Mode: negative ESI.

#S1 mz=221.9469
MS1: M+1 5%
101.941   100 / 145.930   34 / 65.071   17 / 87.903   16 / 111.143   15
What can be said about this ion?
Reads as inorganic or metal-containing ion. Confidence 0.65. Observed at 808 s. Collision energy 35.

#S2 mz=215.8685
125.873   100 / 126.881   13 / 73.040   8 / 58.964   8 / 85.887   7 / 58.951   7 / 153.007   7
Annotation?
Reads as inorganic or metal-containing ion. A better scan would help confirm this. Confidence 0.78. Observed at 808 s. Collision energy 35.

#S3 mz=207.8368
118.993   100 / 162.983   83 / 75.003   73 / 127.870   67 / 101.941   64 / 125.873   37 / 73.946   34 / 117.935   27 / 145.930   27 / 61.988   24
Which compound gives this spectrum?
Reads as inorganic or metal-containing ion. Confidence 0.80. The spectrum may be mixed. Observed at 808 s. Collision energy 35.

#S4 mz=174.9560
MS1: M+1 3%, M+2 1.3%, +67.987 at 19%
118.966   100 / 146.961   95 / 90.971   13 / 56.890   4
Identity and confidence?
Probably not a sample metabolite as such: calcium adduct ion, CaC3H3O6-. Confidence 0.89. Observed at 808 s. Collision energy 35.

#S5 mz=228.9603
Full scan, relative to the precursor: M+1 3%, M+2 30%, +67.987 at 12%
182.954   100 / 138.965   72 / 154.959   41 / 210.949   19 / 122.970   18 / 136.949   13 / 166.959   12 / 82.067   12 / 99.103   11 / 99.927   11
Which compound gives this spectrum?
Reads as inorganic or metal-containing ion. Confidence 0.80. Observed at 809 s. Collision energy 35.

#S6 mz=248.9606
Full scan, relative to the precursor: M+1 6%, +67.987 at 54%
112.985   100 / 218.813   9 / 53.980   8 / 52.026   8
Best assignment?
Reads as inorganic or metal-containing ion. Confidence 0.65. Observed at 809 s. Collision energy 35.

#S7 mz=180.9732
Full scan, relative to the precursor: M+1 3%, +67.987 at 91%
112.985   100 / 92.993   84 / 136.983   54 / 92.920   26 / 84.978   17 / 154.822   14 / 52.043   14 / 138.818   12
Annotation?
Likely Trifluoroacetic acid, O=C(O)C(F)(F)F (C2HF3O2, [M-H+HCOONa]-). Another ion of the same compound would help confirm this. Confidence 0.75. Observed at 809 s. Collision energy 35.
Assigned peaks: m/z 136.983 C2HF3NaO2- (CO2 lost); m/z 112.985 C2F3O2- (CHNaO2 lost)

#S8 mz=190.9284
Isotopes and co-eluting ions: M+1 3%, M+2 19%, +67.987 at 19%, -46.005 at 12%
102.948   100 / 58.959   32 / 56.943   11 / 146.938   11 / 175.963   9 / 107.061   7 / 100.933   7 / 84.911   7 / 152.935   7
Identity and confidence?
Reads as inorganic or metal-containing ion. Confidence 0.80. Observed at 809 s. Collision energy 35.

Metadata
Organism or sample type: Vibrio cholerae
Acquired on: Thermo Fusion Orbitrap
Sample: material: bacterial cells; strain: N16961 background; method: rp neg; sample source: Bacterial origin; factor: mutanat
Project: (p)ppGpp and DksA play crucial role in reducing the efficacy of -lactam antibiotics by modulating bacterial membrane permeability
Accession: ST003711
